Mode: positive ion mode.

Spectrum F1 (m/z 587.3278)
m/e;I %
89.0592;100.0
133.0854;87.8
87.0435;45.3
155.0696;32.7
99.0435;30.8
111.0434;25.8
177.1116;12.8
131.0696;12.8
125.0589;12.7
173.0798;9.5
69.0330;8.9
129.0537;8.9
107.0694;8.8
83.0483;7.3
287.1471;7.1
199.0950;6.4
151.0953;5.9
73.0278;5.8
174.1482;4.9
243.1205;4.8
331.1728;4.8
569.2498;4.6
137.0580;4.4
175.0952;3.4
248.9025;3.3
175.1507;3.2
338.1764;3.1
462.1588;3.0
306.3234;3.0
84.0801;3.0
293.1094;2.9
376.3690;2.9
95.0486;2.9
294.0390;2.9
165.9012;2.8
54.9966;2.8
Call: C26H51O14+; most likely C26H50O14 as [M+H]+. No structure assigned. Estimated probability 0.89. RT = 4.0 min.
Peak formulas, by exact mass: 69.0330 = C4H5O+; 73.0278 = C3H5O2+; 83.0483 = C5H7O+; 87.0435 = C4H7O2+; 89.0592 = C4H9O2+; 99.0435 = C5H7O2+; 107.0694 = C4H11O3+; 111.0434 = C6H7O2+; 125.0589 = C7H9O2+; 129.0537 = C6H9O3+; 131.0696 = C6H11O3+; 133.0854 = C6H13O3+; 151.0953 = C6H15O4+; 155.0696 = C8H11O3+; 173.0798 = C8H13O4+; 177.1116 = C8H17O4+; 199.0950 = C10H15O4+; 287.1471 = C14H23O6+
Possible structures for C26H50O14 [M+H]+ (probability): OCCOCCOCCOCCOCCOC1COC2C(OCCOCCOCCOCCOCCO)COC12 (in silico) 9%; O=C(CCCCC(=O)OCCOCCOCCOCCOCCO)OCCOCCOCCOCCOCCO (in silico) 4%; other 87%

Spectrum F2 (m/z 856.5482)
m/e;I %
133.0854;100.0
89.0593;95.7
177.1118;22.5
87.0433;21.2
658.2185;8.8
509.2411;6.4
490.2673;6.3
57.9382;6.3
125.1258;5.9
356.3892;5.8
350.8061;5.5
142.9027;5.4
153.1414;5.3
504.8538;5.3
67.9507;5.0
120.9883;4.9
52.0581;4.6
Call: Ion formula probably C38H82NO19+. Estimated probability 0.66. RT = 4.7 min.
Peak formulas, by exact mass: 87.0433 = C4H7O2+; 89.0593 = C4H9O2+; 133.0854 = C6H13O3+; 177.1118 = C8H17O4+; 509.2411 = C19H41O15+
Possible structures for C38H78O19 [M+NH4]+ (probability): CCC(CO)(COCCOCCOCCOCCOCCOCCOCCOCCO)COCCOCCOCCOCCOCCOCCOCCOCCO (in silico) 8%; OCCOCCOCCOCCOCCOCCOCCOCCOCCCCOCCOCCOCCOCCOCCOCCOCCOCCOCCO 4%; other 88%

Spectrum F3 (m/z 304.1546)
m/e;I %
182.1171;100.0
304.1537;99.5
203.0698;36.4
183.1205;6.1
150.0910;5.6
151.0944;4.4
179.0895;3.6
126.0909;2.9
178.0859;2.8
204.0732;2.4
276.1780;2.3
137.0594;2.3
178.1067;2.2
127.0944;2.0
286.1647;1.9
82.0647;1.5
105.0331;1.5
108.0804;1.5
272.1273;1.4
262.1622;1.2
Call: [M+H]+ of C17H21NO4; best candidate, uncertain: Cocaine, COC(=O)C1C(OC(=O)c2ccccc2)CC2CCC1N2C. Class: Benzene and substituted derivatives. Estimated probability 0.65. RT = 5.2 min.
Peak formulas, by exact mass: 150.0910 = C9H12NO+; 182.1171 = C10H16NO2+; 203.0698 = C12H11O3+; 304.1537 = precursor
Possible structures for C17H21NO4 [M+H]+ (probability): Cocaine, COC(=O)C1C(OC(=O)c2ccccc2)CC2CCC1N2C 65%; COC(=O)C1(OC(=O)c2ccccc2)CC2CCC(C1)N2C 4%; other 31%

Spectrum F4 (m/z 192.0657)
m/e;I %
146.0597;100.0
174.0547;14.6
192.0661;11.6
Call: [M+H]+ of C10H9NO3; best candidate, uncertain: (2-oxo-2,3-dihydro-1H-indol-3-yl)acetic acid, O=C(O)CC1C(O)=Nc2ccccc21. Class: Indoles and derivatives. Estimated probability 0.52. RT = 3.4 min.
Peak formulas, by exact mass: 146.0597 = C9H8NO+ (CH2O2 lost); 174.0547 = C10H8NO2+ (H2O lost); 192.0661 = precursor
Possible structures for C10H9NO3 [M+H]+ (probability): (2-oxo-2,3-dihydro-1H-indol-3-yl)acetic acid, O=C(O)CC1C(O)=Nc2ccccc21 52%; 5-hydroxyindole-3-acetic acid, O=C(O)Cc1c[nH]c2ccc(O)cc12 3%; other 45%

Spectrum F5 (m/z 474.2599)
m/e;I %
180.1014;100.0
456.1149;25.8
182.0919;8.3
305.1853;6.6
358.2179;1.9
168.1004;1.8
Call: Ion formula probably C25H36N3O6+. This scan alone may not settle the call. Estimated probability 0.79. RT = 5.5 min.
Peak formulas, by exact mass: 180.1014 = C10H14NO2+; 182.0919 = C8H12N3O2+; 305.1853 = C17H25N2O3+

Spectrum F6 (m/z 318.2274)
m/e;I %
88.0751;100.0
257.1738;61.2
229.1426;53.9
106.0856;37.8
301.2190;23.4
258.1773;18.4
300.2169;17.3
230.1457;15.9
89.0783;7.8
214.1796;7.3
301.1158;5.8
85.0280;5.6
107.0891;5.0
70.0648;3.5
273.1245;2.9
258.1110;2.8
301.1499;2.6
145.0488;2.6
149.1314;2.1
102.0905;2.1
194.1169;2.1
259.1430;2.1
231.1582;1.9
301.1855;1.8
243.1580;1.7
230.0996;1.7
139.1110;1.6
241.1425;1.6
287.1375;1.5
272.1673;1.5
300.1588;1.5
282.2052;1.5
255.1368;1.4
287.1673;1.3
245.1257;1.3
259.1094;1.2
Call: Ranked ion formulas (unconfirmed): C16H32NO5+, score 0.91. If right, neutral C16H31NO5, [M+H]+. Assuming C16H32NO5+: fragments: 257.1738 C14H25O4+, 229.1426 C12H21O4+, 214.1796 C12H24NO2+, 106.0856 C4H12NO2+, 88.0751 C4H10NO+, 85.0280 C4H5O2+. RT = 5.5 min

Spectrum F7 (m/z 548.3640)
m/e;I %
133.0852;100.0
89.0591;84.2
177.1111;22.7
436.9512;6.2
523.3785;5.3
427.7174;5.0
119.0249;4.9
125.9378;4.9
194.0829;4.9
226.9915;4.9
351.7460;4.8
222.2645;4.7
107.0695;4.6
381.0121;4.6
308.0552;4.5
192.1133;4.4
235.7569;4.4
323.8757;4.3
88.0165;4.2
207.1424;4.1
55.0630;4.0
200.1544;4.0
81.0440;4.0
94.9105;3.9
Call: Ion formula probably C24H54NO12+. The call may need more than this one scan. Estimated probability 0.70. RT = 3.8 min.
Peak formulas, by exact mass: 89.0591 = C4H9O2+; 107.0695 = C4H11O3+; 133.0852 = C6H13O3+; 177.1111 = C8H17O4+

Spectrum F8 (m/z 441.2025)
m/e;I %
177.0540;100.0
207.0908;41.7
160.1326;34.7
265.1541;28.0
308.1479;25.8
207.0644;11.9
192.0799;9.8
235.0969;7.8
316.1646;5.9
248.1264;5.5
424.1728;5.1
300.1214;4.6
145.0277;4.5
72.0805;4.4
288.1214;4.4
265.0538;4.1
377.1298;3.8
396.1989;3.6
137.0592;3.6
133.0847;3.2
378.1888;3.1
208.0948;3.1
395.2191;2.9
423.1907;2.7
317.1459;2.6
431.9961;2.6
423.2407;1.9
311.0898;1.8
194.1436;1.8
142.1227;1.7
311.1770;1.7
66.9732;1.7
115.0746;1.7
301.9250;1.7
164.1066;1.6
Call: [M+H]+ of C24H28N2O6, probably Diferuloyl putrescine, COc1cc(C=CC(=O)NCCCCNC(=O)C=Cc2ccc(O)c(OC)c2)ccc1O. Estimated probability 0.71. RT = 5.3 min.
Peak formulas, by exact mass: 72.0805 = C4H10N+; 145.0277 = C9H5O2+; 160.1326 = C8H18NO2+; 177.0540 = C10H9O3+ feruloyl acylium; 192.0799 = C14H10N+; 207.0644 = C11H11O4+; 207.0908 = C14H11N2+; 248.1264 = C14H18NO3+ (piece *CCCCNC(=O)C=Cc1ccc(O)c(OC)c1); 265.1541 = C14H21N2O3+ (piece *NCCCCNC(=O)C=Cc1ccc(O)c(OC)c1); 288.1214 = C16H18NO4+; 300.1214 = C17H18NO4+; 308.1479 = C16H22NO5+; 424.1728 = C24H26NO6+ (NH3 lost)
Possible structures for C24H28N2O6 [M+H]+ (probability): Diferuloyl putrescine, COc1cc(C=CC(=O)NCCCCNC(=O)C=Cc2ccc(O)c(OC)c2)ccc1O 71%; COc1cc(C=CC(=O)N(CCCCN)C(=O)C=Cc2ccc(O)c(OC)c2)ccc1O 15%; other 14%

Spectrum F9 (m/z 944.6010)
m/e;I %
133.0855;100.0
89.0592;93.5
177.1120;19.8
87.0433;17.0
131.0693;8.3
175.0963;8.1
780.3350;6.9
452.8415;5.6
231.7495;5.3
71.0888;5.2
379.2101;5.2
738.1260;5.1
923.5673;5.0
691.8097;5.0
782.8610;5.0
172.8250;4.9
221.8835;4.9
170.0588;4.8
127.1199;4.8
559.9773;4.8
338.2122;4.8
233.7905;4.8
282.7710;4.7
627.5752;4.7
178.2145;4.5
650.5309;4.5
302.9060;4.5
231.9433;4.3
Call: Ion formula probably C42H90NO21+. Estimated probability 0.61. RT = 4.9 min.
Peak formulas, by exact mass: 87.0433 = C4H7O2+; 89.0592 = C4H9O2+; 131.0693 = C6H11O3+; 133.0855 = C6H13O3+; 170.0588 = C11H8NO+; 175.0963 = C8H15O4+; 177.1120 = C8H17O4+; 379.2101 = C21H31O6+

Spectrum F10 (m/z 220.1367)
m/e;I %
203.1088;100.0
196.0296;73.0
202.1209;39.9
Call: Ion formula probably C10H22NO2S+. RT = 5.5 min

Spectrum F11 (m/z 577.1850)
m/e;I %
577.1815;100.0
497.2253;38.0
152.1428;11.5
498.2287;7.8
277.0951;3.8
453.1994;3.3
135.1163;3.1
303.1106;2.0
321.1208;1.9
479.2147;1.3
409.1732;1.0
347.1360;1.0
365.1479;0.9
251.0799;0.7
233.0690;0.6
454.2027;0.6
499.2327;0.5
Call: Ranked ion formulas (unconfirmed): C27H33N2O10S+, score 0.19. Precursor loses SO3 to 497.2253. By mass alone: 152.1428 C10H18N+, 135.1163 C10H15+. RT = 3.3 min

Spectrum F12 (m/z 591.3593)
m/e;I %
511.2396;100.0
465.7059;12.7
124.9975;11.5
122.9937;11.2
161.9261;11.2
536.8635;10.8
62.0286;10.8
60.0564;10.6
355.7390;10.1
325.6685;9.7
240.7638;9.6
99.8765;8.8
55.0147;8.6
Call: Ion formula probably C26H55O14+. This scan alone may not settle the call. RT = 3.8 min

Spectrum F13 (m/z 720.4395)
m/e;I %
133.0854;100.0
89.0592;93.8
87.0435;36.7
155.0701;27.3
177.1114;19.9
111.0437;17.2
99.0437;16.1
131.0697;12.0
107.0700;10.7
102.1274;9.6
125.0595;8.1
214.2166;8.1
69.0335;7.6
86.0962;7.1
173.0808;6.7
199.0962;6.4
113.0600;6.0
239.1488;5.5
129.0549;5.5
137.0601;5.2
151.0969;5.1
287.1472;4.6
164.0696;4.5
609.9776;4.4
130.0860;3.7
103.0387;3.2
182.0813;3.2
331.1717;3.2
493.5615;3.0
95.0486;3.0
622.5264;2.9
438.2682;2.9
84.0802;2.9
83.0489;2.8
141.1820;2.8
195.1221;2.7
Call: By mass alone: 155.0701 C8H11O3+, 151.0969 C7H11N4+, 133.0854 C6H13O3+, 131.0697 C6H11O3+, 125.0595 C7H9O2+, 111.0437 C6H7O2+, 107.0700 C4H11O3+, 102.1274 C6H16N+, 99.0437 C5H7O2+, 89.0592 C4H9O2+, 87.0435 C4H7O2+, 86.0962 C5H12N+, 69.0335 C4H5O+. RT = 4.3 min

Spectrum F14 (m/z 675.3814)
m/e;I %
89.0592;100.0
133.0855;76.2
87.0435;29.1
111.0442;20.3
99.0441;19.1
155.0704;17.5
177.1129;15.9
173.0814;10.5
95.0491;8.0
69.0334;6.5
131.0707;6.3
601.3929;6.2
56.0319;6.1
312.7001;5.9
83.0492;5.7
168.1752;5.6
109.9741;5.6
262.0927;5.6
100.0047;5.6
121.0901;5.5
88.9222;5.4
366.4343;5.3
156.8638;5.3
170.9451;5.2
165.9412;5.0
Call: Ion formula probably C30H59O16+. Estimated probability 0.72. RT = 4.2 min.
Peak formulas, by exact mass: 69.0334 = C4H5O+; 83.0492 = C5H7O+; 87.0435 = C4H7O2+; 89.0592 = C4H9O2+; 95.0491 = C6H7O+; 99.0441 = C5H7O2+; 111.0442 = C6H7O2+; 133.0855 = C6H13O3+; 155.0704 = C8H11O3+
Possible structures for C30H58O16 [M+H]+ (probability): OCCOCCOCCOCCOCCOCCOC1COC2C(OCCOCCOCCOCCOCCOCCO)COC12 (in silico) 7%; OCCOCCOCCOCCOCCOCCOCCOC1COC2C(OCCOCCOCCOCCOCCO)COC12 (in silico) 4%; other 89%

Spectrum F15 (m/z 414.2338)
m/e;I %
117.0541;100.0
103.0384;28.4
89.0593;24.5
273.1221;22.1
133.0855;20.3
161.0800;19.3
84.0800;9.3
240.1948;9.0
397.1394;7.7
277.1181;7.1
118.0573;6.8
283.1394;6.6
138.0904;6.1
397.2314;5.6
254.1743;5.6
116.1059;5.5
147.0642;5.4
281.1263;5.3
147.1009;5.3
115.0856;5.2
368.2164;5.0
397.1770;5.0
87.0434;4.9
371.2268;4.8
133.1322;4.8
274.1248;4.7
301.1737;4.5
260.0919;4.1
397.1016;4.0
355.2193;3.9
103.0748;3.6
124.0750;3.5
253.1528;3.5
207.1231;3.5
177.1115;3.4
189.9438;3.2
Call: C17H36NO10+; most likely C17H32O10 as [M+NH4]+. No structure assigned. Estimated probability 0.89. RT = 3.7 min.
Peak formulas, by exact mass: 87.0434 = C4H7O2+; 89.0593 = C4H9O2+; 103.0384 = C4H7O3+; 117.0541 = C5H9O3+; 133.0855 = C6H13O3+; 147.0642 = C6H11O4+; 147.1009 = C7H15O3+; 161.0800 = C7H13O4+; 240.1948 = C14H26NO2+; 254.1743 = C14H24NO3+; 371.2268 = C16H35O9+ (HNCO lost)
Possible structures for C17H32O10 [M+NH4]+ (probability): COC(=O)CCOCCOCCOCCOCCOCCOCC(=O)OC 19%; COC(=O)CCOCCOCCOCCOCCOCCOCCC(=O)O 9%; CCOC(=O)COCCOCCOCCOCCOCCOCC(=O)OC (in silico) 8%; other 64%

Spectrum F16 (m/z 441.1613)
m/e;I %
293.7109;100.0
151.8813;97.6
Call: Ion formula probably C22H24ClN6O2+. What was isolated is the M+2 isotope of that ion. RT = 5.3 min

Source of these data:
Source given for the study: environmental samples
Mass spectrometer: LTQ Orbitrap Elite
Preparation in this study: Water extracted by PPL solid-phase extraction; aerosol collected on quartz fiber filters and extracted; LC-MS/MS in positive mode on LTQ Orbitrap Elite.
Run details: extract: PPL solid-phase extraction; method: LC-MS/MS positive mode, LTQ Orbitrap Elite; setting: river water (Tijuana River); site: Tijuana River; latitude and longitude as deposited: 32.55 N, 117.08 W; material: seawater or river water
Project: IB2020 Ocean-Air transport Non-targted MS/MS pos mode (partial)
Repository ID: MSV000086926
